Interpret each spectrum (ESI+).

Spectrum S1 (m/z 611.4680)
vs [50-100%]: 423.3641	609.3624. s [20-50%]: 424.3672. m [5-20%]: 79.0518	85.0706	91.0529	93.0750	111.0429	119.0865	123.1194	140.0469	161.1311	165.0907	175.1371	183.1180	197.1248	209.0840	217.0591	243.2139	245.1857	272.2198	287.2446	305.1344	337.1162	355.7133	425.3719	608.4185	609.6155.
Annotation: Tentative composition C39H63O5+. It comes off at 8.6 min.

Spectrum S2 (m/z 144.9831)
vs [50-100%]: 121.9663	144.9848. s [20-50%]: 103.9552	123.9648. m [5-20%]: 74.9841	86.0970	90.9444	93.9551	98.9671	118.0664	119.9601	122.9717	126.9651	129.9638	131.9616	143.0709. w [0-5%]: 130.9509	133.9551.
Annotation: Reads as inorganic or metal-containing ion. Estimated probability 0.80. It comes off at 8.6 min.

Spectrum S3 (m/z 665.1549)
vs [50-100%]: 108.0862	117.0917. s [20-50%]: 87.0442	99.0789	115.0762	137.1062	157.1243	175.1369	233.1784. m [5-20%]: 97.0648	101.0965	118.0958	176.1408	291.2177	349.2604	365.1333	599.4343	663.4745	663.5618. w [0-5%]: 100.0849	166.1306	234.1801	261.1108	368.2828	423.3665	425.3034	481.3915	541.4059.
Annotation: Fragments with one fitting formula: 115.0762 C6H11O2+, 87.0442 C4H7O2+. It comes off at 8.6 min.

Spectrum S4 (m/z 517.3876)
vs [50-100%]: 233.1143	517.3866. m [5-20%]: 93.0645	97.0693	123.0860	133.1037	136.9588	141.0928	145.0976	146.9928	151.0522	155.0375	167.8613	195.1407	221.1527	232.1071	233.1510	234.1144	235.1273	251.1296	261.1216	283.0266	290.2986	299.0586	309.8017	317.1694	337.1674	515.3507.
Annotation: No annotation. It comes off at 8.6 min.

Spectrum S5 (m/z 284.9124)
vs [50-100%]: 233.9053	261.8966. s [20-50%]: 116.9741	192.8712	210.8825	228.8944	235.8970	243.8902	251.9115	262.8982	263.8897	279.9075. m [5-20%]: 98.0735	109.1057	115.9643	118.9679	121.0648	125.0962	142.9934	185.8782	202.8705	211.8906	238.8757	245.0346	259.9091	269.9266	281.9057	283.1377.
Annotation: Reads as inorganic or metal-containing ion. Estimated probability 0.80. It comes off at 8.5 min.

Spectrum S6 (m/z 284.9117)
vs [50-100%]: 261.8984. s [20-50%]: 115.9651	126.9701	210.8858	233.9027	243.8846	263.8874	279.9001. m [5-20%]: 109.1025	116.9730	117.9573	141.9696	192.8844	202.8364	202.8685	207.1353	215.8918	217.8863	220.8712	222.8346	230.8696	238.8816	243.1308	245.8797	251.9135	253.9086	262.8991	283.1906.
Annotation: Reads as inorganic or metal-containing ion. This scan alone may not settle the call. Estimated probability 0.78. It comes off at 8.5 min.

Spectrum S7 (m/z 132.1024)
vs [50-100%]: 86.0959 [C5H12N+ loss of CH2O2]. s [20-50%]: 132.1009 [precursor]. m [5-20%]: 79.9968	87.0992	88.0028	89.0014	97.0096	98.0077	106.0173	108.0256	115.9626	117.9580	120.9643.
Annotation: Tentatively Leucine, CC(C)CC(N)C(=O)O or a related isomer (C6H13NO2, [M+H]+). Class: Carboxylic acids and derivatives. Estimated probability 0.52. It comes off at 8.6 min.
Ranked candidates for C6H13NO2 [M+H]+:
Leucine, CC(C)CC(N)C(=O)O 0.52
Isoleucine, CCC(C)C(N)C(=O)O 0.07
something else 0.41

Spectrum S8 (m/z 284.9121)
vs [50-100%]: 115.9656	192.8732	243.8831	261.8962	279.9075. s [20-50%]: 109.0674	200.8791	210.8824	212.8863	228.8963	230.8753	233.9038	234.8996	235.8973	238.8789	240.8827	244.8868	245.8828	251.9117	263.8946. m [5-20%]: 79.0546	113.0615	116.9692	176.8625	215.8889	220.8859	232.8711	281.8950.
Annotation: Reads as inorganic or metal-containing ion. This scan alone may not settle the call. Estimated probability 0.78. It comes off at 8.5 min.

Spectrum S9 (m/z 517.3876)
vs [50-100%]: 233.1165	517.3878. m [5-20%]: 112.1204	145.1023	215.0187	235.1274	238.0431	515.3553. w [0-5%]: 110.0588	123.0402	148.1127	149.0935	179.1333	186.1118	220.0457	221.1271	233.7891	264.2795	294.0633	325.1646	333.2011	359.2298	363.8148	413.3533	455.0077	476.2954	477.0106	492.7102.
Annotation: Fragments with one fitting formula: 148.1127 C10H14N+, 145.1023 C11H13+. It comes off at 8.6 min.

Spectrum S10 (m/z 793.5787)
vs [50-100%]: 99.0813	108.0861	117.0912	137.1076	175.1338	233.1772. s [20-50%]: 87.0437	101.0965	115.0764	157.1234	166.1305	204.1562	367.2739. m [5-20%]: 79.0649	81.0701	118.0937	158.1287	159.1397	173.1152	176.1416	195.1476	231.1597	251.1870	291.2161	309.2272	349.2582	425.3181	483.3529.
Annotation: Fragments with one fitting formula: 157.1234 C9H17O2+, 137.1076 C8H13N2+, 115.0764 C6H11O2+, 99.0813 C6H11O+, 87.0437 C4H7O2+, 81.0701 C6H9+. It comes off at 8.6 min.

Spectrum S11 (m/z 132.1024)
vs [50-100%]: 86.0961 [C5H12N+ loss of CH2O2]. m [5-20%]: 79.9961	88.0060	97.0117	100.0185	106.0126	112.0192	115.9673	116.9751	121.9636	132.1020 [precursor]. w [0-5%]: 85.9442	98.0084.
Annotation: Tentatively Leucine, CC(C)CC(N)C(=O)O or a related isomer (C6H13NO2, [M+H]+). Estimated probability 0.66. It comes off at 8.5 min.
Ranked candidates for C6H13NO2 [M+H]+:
Leucine, CC(C)CC(N)C(=O)O 0.66
Isoleucine, CCC(C)C(N)C(=O)O 0.06
something else 0.28

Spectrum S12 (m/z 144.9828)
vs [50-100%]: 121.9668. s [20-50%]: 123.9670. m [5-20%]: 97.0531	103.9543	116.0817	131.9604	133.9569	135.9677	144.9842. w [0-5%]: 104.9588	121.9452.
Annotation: Reads as inorganic or metal-containing ion. Estimated probability 0.80. It comes off at 8.6 min.

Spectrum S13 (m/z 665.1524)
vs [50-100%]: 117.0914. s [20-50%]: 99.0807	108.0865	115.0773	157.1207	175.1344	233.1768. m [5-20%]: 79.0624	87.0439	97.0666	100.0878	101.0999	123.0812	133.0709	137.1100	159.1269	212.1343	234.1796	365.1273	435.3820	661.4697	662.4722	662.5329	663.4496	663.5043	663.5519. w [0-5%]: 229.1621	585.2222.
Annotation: Fragments with one fitting formula: 123.0812 C8H11O+, 87.0439 C4H7O2+. It comes off at 8.5 min.

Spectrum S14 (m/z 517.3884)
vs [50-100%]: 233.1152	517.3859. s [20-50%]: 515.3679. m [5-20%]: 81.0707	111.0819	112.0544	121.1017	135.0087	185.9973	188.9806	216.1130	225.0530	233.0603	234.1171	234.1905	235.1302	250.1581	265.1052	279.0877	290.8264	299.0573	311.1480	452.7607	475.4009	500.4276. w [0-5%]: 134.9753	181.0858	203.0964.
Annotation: Fragments with one fitting formula: 121.1017 C9H13+, 81.0707 C6H9+. It comes off at 8.6 min.

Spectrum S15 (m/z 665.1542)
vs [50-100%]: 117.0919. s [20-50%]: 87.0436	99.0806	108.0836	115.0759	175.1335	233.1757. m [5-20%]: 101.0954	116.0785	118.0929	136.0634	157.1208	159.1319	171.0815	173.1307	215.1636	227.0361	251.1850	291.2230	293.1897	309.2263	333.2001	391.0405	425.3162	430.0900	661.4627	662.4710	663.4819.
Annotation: Fragments with one fitting formula: 117.0919 C6H13O2+, 87.0436 C4H7O2+. It comes off at 8.5 min.

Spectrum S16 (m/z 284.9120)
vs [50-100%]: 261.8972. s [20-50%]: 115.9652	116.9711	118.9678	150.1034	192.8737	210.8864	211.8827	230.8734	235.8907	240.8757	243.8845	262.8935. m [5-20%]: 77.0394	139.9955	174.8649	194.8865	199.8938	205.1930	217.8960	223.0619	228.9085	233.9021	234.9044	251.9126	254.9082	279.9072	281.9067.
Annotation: Reads as inorganic or metal-containing ion. This scan alone may not settle the call. Estimated probability 0.78. It comes off at 8.5 min.

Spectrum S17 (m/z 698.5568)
vs [50-100%]: 262.2548 [C18H32N+]. s [20-50%]: 263.2563	518.4913 [C34H64NO2+ loss of C6H12O6]	680.5535. m [5-20%]: 96.0796	107.0855 [C8H11+]	123.0838	125.0969 [C8H13O+]	133.1010 [C10H13+]	134.9973	140.9802	161.1343	197.1160	200.1581	233.2244	250.2596	256.2614	257.1602	273.1863 [C18H25O2+]	280.2736	281.2733	297.1404	310.3220	316.1814	396.2508	500.4844 [C34H62NO+ loss of C6H14O7]	519.5027	681.5609.
Annotation: A weak lead: HexCer 34:2;O2, C40H75NO8, [M+H]+. This scan alone may not settle the call. Estimated probability 0.51. It comes off at 8.5 min.

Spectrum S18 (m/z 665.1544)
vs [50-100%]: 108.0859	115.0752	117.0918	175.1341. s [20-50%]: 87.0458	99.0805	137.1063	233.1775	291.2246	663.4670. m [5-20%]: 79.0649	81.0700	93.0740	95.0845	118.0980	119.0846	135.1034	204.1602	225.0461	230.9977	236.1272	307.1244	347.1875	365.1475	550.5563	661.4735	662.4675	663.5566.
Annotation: Fragments with one fitting formula: 117.0918 C6H13O2+, 81.0700 C6H9+. It comes off at 8.5 min.

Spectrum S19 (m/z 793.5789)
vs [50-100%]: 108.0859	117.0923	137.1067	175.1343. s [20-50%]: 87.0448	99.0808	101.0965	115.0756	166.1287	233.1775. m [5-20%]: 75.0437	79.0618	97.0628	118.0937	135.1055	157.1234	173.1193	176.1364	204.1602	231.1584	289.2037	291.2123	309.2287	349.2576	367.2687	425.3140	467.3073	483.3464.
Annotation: Fragments with one fitting formula: 157.1234 C9H17O2+, 117.0923 C6H13O2+, 87.0448 C4H7O2+, 75.0437 C3H7O2+. It comes off at 8.6 min.

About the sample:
Organism or sample type: Homo sapiens
Acquired on: maXis
Study design: Fecal metabolomics of infants sampled at two time points, with some infants classed by rotavirus vaccine response. The design allows comparison of time points and of responders versus non-responders.
Recent antibiotic use: <1 week
Material: stool
Extract: ethanol extraction
Data set: CMI - UVA Fecal Metabolomics 10.11.2018
